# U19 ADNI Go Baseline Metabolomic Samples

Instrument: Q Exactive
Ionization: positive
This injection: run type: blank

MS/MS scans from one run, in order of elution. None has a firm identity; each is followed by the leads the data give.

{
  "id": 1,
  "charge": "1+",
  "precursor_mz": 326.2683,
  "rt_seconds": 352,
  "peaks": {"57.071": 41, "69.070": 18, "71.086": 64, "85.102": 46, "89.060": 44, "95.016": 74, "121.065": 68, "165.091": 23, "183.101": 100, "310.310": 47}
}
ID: C19H36NO3+; most likely C19H32O3 as [M+NH4]+. No structure assigned.
Annotated peaks: 57.071 C4H9+ | 69.070 C5H9+ | 71.086 C5H11+ | 85.102 C6H13+ | 121.065 C8H9O+ | 165.091 C10H13O2+ | 183.101 C10H15O3+

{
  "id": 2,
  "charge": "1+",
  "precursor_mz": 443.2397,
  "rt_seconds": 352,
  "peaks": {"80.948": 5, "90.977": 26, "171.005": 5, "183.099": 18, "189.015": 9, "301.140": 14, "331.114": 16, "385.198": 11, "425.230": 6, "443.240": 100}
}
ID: C24H36NaO6+; most likely C24H36O6 as [M+Na]+. No structure assigned.

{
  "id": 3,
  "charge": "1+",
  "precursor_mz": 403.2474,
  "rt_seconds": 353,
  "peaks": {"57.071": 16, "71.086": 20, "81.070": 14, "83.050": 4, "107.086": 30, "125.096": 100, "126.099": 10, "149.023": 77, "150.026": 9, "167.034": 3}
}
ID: C24H35O5+; most likely C24H34O5 as [M+H]+. No structure assigned. Class: Benzene and substituted derivatives.
Annotated peaks: 57.071 C4H9+ | 71.086 C5H11+ | 81.070 C6H9+ | 107.086 C8H11+ | 125.096 C8H13O+ | 149.023 C8H5O3+

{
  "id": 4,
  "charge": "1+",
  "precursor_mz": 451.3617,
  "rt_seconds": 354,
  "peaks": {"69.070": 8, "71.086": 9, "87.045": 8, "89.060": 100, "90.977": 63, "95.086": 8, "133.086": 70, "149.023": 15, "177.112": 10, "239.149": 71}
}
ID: C24H51O7+; most likely C24H50O7 as [M+H]+. No structure assigned.
Annotated peaks: 69.070 C5H9+ | 71.086 C5H11+ | 87.045 C4H7O2+ | 95.086 C7H11+ | 239.149 C10H23O6+
Ranked candidates for C24H50O7 [M+H]+: 0.13 Hexaethylene glycol monododecyl ether, CCCCCCCCCCCCOCCOCCOCCOCCOCCOCCO | 0.87 none of these

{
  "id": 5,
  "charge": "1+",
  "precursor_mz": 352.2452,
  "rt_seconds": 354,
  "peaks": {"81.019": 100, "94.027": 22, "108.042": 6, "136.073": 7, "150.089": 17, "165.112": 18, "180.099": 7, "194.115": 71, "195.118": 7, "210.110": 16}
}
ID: C18H35NNaO4+; most likely C18H35NO4 as [M+Na]+. No structure assigned.
Annotated peaks: 81.019 CH5O4+ | 94.027 C3H5NNaO+ | 108.042 C4H7NNaO+ | 136.073 C6H11NNaO+ | 150.089 C7H13NNaO+ | 165.112 C7H17O4+ | 180.099 C8H15NNaO2+ | 194.115 C9H17NNaO2+ | 210.110 C9H17NNaO3+
Ranked candidates for C18H35NO4 [M+Na]+: 0.19 CCCCCCCCC1OOC(CCCCCCCC(N)=O)O1 (in silico) | 0.81 none of these

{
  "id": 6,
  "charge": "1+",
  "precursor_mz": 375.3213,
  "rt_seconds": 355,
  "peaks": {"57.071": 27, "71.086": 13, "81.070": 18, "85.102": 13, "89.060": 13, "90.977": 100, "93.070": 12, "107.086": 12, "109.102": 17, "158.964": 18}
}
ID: Fragments with one fitting formula: 109.102 C8H13+, 107.086 C8H11+, 93.070 C7H9+, 89.060 C4H9O2+, 85.102 C6H13+, 81.070 C6H9+, 71.086 C5H11+. No formula scored well. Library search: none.

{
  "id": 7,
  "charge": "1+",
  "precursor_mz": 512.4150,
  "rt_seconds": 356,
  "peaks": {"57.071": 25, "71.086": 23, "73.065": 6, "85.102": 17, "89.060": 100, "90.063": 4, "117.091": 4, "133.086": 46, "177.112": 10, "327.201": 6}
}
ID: Tentatively Dodecylheptaglycol, CCCCCCCCCCCCOCCOCCOCCOCCOCCOCCOCCO or a related isomer (C26H54O8, [M+NH4]+). Class: Organooxygen compounds.
Annotated peaks: 57.071 C4H9+ | 71.086 C5H11+ | 73.065 C4H9O+ | 85.102 C6H13+ | 89.060 C4H9O2+ | 117.091 C6H13O2+ | 133.086 C6H13O3+ | 177.112 C8H17O4+
Ranked candidates for C26H54O8 [M+NH4]+: 0.54 Dodecylheptaglycol, CCCCCCCCCCCCOCCOCCOCCOCCOCCOCCOCCO | 0.46 none of these

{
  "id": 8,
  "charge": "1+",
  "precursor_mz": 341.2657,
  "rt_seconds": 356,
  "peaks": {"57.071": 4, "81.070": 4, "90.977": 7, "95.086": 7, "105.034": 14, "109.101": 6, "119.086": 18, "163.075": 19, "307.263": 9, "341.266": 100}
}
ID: Tentative composition C18H38NaO4+. Another ion of the same compound would help confirm this.
Annotated peaks: 57.071 C4H9+ | 81.070 C6H9+ | 95.086 C7H11+ | 109.101 C8H13+ | 119.086 C9H11+ | 341.266 C18H38NaO4+ (precursor)

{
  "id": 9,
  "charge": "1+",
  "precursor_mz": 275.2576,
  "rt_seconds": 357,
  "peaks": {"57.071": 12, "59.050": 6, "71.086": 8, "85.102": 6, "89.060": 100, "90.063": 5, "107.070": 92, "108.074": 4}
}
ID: Tentatively 2-(2-dodecoxyethoxy)ethanol, CCCCCCCCCCCCOCCOCCO or a related isomer (C16H34O3, [M+H]+). Class: Organooxygen compounds.
Annotated peaks: 57.071 C4H9+ | 59.050 C3H7O+ | 71.086 C5H11+ | 85.102 C6H13+ | 107.070 C4H11O3+
Ranked candidates for C16H34O3 [M+H]+: 0.69 2-(2-dodecoxyethoxy)ethanol, CCCCCCCCCCCCOCCOCCO | 0.31 none of these

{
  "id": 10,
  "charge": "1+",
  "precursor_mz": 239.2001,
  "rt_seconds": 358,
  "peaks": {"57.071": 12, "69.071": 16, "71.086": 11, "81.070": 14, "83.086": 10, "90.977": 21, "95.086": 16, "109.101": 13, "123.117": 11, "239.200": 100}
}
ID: Ion formula C15H27O2+; adduct and structure open.
Annotated peaks: 57.071 C4H9+ | 69.071 C5H9+ | 71.086 C5H11+ | 81.070 C6H9+ | 83.086 C6H11+ | 95.086 C7H11+ | 109.101 C8H13+ | 123.117 C9H15+ | 239.200 C15H27O2+ (precursor)

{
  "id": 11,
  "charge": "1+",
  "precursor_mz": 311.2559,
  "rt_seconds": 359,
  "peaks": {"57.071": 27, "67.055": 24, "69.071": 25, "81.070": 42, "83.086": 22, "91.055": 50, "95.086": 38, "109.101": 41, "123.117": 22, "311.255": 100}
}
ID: Tentative composition C17H36NaO3+. Another ion of the same compound would help confirm this.
Annotated peaks: 57.071 C4H9+ | 67.055 C5H7+ | 69.071 C5H9+ | 81.070 C6H9+ | 83.086 C6H11+ | 95.086 C7H11+ | 109.101 C8H13+ | 123.117 C9H15+ | 311.255 C17H36NaO3+ (precursor)

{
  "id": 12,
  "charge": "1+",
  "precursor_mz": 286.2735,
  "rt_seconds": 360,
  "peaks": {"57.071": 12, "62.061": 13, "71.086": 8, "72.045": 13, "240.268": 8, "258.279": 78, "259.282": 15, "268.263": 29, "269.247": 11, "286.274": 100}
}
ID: C17H36NO2+; most likely C17H35NO2 as [M+H]+. No structure assigned.
Annotated peaks: 57.071 C4H9+ | 62.061 C2H8NO+ | 71.086 C5H11+ | 72.045 C3H6NO+ | 240.268 C16H34N+ loss of CH2O2 | 258.279 C16H36NO+ loss of CO | 268.263 C17H34NO+ loss of H2O | 269.247 C17H33O2+ loss of NH3 | 286.274 C17H36NO2+ (precursor)

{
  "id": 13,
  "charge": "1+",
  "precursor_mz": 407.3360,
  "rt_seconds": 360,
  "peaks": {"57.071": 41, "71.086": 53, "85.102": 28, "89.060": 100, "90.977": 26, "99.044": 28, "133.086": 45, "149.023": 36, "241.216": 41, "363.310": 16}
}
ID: Tentatively CCCCCCC(C)CCCCOCCOCCOCCOCCOCCO or a related isomer (C22H46O6, [M+H]+). Class: Organooxygen compounds.
Annotated peaks: 57.071 C4H9+ | 71.086 C5H11+ | 85.102 C6H13+ | 99.044 C5H7O2+ | 363.310 C20H43O5+ loss of C2H4O
Ranked candidates for C22H46O6 [M+H]+: 0.30 Laureth-5, CCCCCCCCCCCCOCCOCCOCCOCCOCCO | 0.04 CCCCCCC(C)CCCCOCCOCCOCCOCCOCCO | 0.03 CCCCCCCCC(C)CCOCCOCCOCCOCCOCCO | 0.63 none of these

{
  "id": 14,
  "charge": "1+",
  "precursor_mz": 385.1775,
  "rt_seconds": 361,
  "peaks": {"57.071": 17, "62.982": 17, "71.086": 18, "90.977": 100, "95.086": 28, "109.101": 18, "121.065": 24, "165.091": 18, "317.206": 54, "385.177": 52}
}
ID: Fragments with one fitting formula: 121.065 C8H9O+, 109.101 C8H13+, 95.086 C7H11+, 71.086 C5H11+. No formula scored well. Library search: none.

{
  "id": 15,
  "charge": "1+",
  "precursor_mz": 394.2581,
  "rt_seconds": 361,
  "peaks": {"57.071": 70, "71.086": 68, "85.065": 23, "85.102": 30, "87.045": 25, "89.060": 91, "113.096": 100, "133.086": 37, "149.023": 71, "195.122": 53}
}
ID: C22H36NO5+; most likely C22H32O5 as [M+NH4]+. No structure assigned.
Annotated peaks: 57.071 C4H9+ | 71.086 C5H11+ | 85.065 C5H9O+ | 85.102 C6H13+ | 87.045 C4H7O2+ | 113.096 C7H13O+ | 149.023 C8H5O3+ | 195.122 C8H19O5+

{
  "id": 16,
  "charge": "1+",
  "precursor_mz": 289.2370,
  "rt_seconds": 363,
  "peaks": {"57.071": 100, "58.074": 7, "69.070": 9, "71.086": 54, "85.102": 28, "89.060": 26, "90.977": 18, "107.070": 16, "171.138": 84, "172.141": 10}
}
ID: Tentative composition C16H33O4+. The call may need more than this one scan.
Annotated peaks: 57.071 C4H9+ | 69.070 C5H9+ | 71.086 C5H11+ | 85.102 C6H13+ | 107.070 C4H11O3+ | 171.138 C10H19O2+

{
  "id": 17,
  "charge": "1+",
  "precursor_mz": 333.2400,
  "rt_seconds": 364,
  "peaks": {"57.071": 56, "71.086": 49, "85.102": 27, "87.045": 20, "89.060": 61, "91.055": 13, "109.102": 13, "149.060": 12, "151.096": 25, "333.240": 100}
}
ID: Tentative composition C19H34NaO3+. Another ion of the same compound would help confirm this.
Annotated peaks: 57.071 C4H9+ | 71.086 C5H11+ | 85.102 C6H13+ | 87.045 C4H7O2+ | 91.055 C7H7+ | 109.102 C8H13+ | 333.240 C19H34NaO3+ (precursor)

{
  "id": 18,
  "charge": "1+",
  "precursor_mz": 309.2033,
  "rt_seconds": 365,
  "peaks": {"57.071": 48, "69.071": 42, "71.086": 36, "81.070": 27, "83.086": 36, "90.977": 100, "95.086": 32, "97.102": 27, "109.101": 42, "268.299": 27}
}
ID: Ion formula C16H30NaO4+; adduct and structure open. Another ion of the same compound would help confirm this.
Annotated peaks: 57.071 C4H9+ | 69.071 C5H9+ | 71.086 C5H11+ | 81.070 C6H9+ | 83.086 C6H11+ | 95.086 C7H11+ | 97.102 C7H13+ | 109.101 C8H13+

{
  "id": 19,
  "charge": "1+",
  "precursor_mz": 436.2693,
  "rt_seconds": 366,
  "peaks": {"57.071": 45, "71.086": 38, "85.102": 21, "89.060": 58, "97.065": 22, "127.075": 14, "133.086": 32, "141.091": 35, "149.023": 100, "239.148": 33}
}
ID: C24H38NO6+; most likely C24H34O6 as [M+NH4]+. No structure assigned.
Annotated peaks: 57.071 C4H9+ | 71.086 C5H11+ | 85.102 C6H13+ | 97.065 C6H9O+ | 127.075 C7H11O2+ | 141.091 C8H13O2+ | 149.023 C8H5O3+ | 239.148 C10H23O6+

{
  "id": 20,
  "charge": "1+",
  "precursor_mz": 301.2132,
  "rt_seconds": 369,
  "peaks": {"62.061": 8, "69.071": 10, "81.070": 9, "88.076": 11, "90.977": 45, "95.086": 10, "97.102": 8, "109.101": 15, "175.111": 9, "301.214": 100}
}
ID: Ion formula C18H30NaO2+; adduct and structure open. Another ion of the same compound would help confirm this.

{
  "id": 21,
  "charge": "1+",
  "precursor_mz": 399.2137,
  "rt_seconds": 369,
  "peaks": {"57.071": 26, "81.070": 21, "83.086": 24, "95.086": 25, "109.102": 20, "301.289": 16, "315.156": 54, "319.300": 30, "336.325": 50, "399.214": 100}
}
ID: Tentative composition C22H32NaO5+. This scan alone may not settle the call.
Annotated peaks: 57.071 C4H9+ | 81.070 C6H9+ | 83.086 C6H11+ | 95.086 C7H11+ | 109.102 C8H13+ | 399.214 C22H32NaO5+ (precursor)

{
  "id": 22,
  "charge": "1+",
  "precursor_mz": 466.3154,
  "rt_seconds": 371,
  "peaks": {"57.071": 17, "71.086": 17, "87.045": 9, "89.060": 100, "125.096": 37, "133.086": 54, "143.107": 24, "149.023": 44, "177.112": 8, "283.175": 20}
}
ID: C26H44NO6+; most likely C26H40O6 as [M+NH4]+. No structure assigned.
Annotated peaks: 57.071 C4H9+ | 71.086 C5H11+ | 87.045 C4H7O2+ | 125.096 C8H13O+ | 143.107 C8H15O2+ | 149.023 C8H5O3+

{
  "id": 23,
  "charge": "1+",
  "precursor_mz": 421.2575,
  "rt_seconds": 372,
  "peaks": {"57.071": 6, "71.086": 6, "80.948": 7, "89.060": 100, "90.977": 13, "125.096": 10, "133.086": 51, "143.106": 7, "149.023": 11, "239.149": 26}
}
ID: C24H37O6+; most likely C24H36O6 as [M+H]+. No structure assigned. Class: Benzene and substituted derivatives. This scan alone may not settle the call.
Annotated peaks: 57.071 C4H9+ | 71.086 C5H11+ | 125.096 C8H13O+ | 143.106 C8H15O2+ | 149.023 C8H5O3+ | 239.149 C10H23O6+

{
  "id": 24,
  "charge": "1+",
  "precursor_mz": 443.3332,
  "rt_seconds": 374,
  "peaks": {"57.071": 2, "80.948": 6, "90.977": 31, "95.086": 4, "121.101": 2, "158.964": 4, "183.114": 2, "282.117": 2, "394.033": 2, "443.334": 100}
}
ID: Tentative composition C23H48NaO6+. Another ion of the same compound would help confirm this.

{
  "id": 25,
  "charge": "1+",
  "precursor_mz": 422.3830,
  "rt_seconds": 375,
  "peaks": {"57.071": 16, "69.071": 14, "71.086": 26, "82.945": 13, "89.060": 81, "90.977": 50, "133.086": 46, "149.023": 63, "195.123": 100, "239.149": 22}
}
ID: Tentative composition C23H52NO5+.
Annotated peaks: 57.071 C4H9+ | 69.071 C5H9+ | 71.086 C5H11+ | 195.123 C8H19O5+

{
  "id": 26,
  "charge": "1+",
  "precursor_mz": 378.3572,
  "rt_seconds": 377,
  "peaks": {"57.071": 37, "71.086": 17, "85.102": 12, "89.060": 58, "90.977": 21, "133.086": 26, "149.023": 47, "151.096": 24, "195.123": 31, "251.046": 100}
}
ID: Tentative composition C21H48NO4+. This scan alone may not settle the call.

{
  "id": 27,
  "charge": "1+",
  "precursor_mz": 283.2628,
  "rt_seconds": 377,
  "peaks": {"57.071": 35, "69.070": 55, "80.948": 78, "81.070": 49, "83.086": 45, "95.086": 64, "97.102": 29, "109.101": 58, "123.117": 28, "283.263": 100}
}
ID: C18H35O2+; most likely C18H34O2 as [M+H]+. No structure assigned.
Annotated peaks: 57.071 C4H9+ | 69.070 C5H9+ | 81.070 C6H9+ | 83.086 C6H11+ | 95.086 C7H11+ | 97.102 C7H13+ | 109.101 C8H13+ | 123.117 C9H15+ | 283.263 C18H35O2+ (precursor)

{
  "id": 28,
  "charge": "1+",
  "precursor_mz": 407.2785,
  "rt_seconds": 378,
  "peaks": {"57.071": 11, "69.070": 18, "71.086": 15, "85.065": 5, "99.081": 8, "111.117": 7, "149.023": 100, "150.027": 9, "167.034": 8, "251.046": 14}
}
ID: C24H39O5+; most likely C24H38O5 as [M+H]+. No structure assigned.
Annotated peaks: 57.071 C4H9+ | 69.070 C5H9+ | 71.086 C5H11+ | 85.065 C5H9O+ | 99.081 C6H11O+ | 111.117 C8H15+ | 149.023 C8H5O3+ | 167.034 C8H7O4+

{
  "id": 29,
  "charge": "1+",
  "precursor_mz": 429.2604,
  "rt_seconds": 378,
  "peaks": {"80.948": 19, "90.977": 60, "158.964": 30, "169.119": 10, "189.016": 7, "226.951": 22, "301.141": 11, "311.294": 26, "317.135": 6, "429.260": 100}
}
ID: C24H38NaO5+; most likely C24H38O5 as [M+Na]+. No structure assigned. Much of the strong signal is not assigned to this ion.

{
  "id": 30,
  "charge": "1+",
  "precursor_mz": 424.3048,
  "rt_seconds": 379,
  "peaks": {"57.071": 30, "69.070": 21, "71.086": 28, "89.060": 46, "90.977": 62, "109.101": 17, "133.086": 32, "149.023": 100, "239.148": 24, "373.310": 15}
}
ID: C24H42NO5+; most likely C24H38O5 as [M+NH4]+. No structure assigned. This scan alone may not settle the call.
Annotated peaks: 57.071 C4H9+ | 69.070 C5H9+ | 71.086 C5H11+ | 109.101 C8H13+ | 149.023 C8H5O3+

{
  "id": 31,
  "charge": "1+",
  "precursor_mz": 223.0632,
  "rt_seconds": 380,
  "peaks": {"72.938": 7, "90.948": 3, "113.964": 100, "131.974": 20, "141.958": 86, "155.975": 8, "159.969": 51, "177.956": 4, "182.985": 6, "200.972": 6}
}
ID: Reads as inorganic or metal-containing ion.

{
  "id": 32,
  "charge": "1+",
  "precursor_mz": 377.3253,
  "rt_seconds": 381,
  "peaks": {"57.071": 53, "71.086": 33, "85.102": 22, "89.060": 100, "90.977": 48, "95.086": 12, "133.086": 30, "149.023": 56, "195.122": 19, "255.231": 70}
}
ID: C21H45O5+; most likely C21H44O5 as [M+H]+. No structure assigned. Class: Organooxygen compounds.
Annotated peaks: 57.071 C4H9+ | 71.086 C5H11+ | 85.102 C6H13+ | 95.086 C7H11+ | 195.122 C8H19O5+
Ranked candidates for C21H44O5 [M+H]+: 0.31 2-[2-[2-(2-tridecoxyethoxy)ethoxy]ethoxy]ethanol, CCCCCCCCCCCCCOCCOCCOCCOCCO | 0.69 none of these

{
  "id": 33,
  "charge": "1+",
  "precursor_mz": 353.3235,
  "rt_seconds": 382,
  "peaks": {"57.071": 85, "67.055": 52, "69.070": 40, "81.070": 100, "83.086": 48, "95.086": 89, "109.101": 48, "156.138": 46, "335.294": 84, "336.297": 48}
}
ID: Neutral losses: NH3 to 336.297. Fragments with one fitting formula: 109.101 C8H13+, 95.086 C7H11+, 83.086 C6H11+, 81.070 C6H9+, 69.070 C5H9+. No formula scored well. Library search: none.

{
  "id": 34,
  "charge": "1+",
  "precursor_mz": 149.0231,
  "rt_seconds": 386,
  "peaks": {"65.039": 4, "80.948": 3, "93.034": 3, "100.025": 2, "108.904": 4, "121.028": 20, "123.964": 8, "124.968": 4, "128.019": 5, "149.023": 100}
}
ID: Ion formula C8H5O3+; adduct and structure open.
